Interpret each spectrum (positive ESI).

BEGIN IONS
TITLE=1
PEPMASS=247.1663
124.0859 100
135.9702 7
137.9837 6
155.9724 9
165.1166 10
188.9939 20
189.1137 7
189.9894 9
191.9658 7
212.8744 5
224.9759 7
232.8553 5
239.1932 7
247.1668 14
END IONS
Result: Composition C12H19N6+; not identified further. A better scan would help confirm this. Confidence 0.96. RT 14.7 min.
Assigned peaks: 124.0859 = C6H10N3+ (loss of C6H9N3); 189.1137 = C10H13N4+ (loss of C2H6N2); 247.1668 = precursor

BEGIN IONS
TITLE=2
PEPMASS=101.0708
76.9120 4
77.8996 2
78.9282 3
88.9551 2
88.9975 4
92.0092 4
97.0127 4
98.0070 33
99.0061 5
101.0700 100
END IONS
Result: Ion C4H9N2O+, likely [M+H]+ of C4H8N2O; structure open. RT 14.7 min.

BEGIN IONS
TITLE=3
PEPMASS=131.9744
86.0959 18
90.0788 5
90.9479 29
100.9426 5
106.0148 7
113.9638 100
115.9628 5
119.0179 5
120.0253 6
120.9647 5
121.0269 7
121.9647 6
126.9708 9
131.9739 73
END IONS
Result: Reads as inorganic or metal-containing ion. Confidence 0.80. RT 14.8 min.

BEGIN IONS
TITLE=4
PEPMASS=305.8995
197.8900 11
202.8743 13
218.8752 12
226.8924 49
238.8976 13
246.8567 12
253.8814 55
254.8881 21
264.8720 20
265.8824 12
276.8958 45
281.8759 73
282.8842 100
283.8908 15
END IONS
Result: Reads as inorganic or metal-containing ion. A better scan would help confirm this. Confidence 0.77. RT 14.8 min.

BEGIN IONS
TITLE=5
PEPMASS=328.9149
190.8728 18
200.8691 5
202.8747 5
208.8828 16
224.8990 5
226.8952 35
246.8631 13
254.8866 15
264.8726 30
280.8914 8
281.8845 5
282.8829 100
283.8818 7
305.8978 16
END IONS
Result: Reads as inorganic or metal-containing ion. Confidence 0.80. RT 14.9 min.

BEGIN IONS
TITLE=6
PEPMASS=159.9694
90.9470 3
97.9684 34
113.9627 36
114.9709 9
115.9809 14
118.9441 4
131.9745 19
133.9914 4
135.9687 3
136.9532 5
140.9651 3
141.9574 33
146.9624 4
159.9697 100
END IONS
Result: Reads as inorganic or metal-containing ion. Confidence 0.80. RT 14.8 min.

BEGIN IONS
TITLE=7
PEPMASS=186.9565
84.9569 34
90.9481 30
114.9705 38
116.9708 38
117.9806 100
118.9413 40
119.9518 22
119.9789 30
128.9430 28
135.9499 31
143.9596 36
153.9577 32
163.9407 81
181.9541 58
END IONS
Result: Reads as inorganic or metal-containing ion. Confidence 0.80. RT 15.0 min.

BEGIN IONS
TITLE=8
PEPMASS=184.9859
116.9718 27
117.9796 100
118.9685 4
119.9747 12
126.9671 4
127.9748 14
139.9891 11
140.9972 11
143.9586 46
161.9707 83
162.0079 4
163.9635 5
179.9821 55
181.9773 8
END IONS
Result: Reads as inorganic or metal-containing ion. Confidence 0.80. RT 14.7 min.

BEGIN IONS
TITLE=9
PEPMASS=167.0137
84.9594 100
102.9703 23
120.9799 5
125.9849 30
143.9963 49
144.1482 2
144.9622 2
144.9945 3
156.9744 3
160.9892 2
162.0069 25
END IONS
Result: Reads as manganese adduct ion (MnC6H10NO+). Confidence 0.63. RT 14.9 min.

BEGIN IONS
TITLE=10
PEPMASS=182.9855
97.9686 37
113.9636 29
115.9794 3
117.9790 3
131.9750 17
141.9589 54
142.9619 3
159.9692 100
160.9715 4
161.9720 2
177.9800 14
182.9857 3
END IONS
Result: Reads as inorganic or metal-containing ion. Confidence 0.80. RT 14.8 min.

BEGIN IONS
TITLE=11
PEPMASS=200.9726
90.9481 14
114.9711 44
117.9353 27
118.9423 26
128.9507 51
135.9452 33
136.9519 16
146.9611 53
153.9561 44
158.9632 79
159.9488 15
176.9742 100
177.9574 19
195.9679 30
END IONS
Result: Reads as inorganic or metal-containing ion. Confidence 0.80. RT 15.0 min.

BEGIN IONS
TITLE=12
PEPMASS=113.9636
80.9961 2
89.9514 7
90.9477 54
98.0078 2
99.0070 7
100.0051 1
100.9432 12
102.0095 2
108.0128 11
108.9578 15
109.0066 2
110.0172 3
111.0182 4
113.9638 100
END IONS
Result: Reads as inorganic or metal-containing ion. Confidence 0.80. RT 14.8 min.

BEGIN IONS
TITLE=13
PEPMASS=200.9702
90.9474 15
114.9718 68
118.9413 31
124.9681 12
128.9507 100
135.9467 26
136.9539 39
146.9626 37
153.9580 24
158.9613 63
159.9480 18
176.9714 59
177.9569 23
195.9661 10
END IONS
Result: Reads as inorganic or metal-containing ion. Confidence 0.80. RT 15.0 min.

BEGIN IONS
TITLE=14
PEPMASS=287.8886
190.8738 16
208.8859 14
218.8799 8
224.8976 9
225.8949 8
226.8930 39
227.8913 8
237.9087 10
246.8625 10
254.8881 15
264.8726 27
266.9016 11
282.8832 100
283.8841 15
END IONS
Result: Reads as inorganic or metal-containing ion. Confidence 0.80. RT 14.8 min.

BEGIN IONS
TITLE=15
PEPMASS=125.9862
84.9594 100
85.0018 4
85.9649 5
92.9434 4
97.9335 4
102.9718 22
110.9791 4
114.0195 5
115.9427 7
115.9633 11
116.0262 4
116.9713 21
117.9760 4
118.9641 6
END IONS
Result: Reads as inorganic or metal-containing ion. Confidence 0.80. RT 14.9 min.

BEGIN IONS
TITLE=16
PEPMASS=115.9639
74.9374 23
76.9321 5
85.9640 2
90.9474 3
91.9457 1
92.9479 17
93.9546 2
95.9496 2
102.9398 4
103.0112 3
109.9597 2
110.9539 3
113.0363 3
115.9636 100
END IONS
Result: Reads as inorganic or metal-containing ion. Confidence 0.80. RT 14.7 min.

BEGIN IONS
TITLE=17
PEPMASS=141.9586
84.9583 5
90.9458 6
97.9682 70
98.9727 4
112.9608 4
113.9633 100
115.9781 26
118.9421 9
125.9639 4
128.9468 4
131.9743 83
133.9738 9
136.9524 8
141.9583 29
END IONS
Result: Reads as inorganic or metal-containing ion. Confidence 0.80. RT 14.8 min.

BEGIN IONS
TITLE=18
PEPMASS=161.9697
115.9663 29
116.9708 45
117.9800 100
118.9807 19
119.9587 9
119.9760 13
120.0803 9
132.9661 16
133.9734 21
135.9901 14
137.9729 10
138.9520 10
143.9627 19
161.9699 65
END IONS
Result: Reads as inorganic or metal-containing ion. Confidence 0.80. RT 14.7 min.

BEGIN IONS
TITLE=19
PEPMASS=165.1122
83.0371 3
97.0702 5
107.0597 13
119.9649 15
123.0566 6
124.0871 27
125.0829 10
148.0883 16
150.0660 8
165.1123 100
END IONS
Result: Best ion formula, uncertain: C8H13N4+. Confidence 0.51. RT 14.7 min.
Assigned peaks: 107.0597 = C6H7N2+ (loss of C2H6N2); 124.0871 = C6H10N3+ (loss of C2H3N); 125.0829 = C5H9N4+ (loss of C3H4); 148.0883 = C8H10N3+ (loss of NH3); 165.1123 = precursor

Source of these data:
Sample origin: Mus musculus
Instrument: maXis
This injection: health: NASH, HCC; strain: C57Bl/6; treatment: normal chow diet; antibiotics: none; method: reverse phase C18, ESI positive, maXis Impact HD; material: feces; extract: ethanol-water (9:1); time: 6 months
Study: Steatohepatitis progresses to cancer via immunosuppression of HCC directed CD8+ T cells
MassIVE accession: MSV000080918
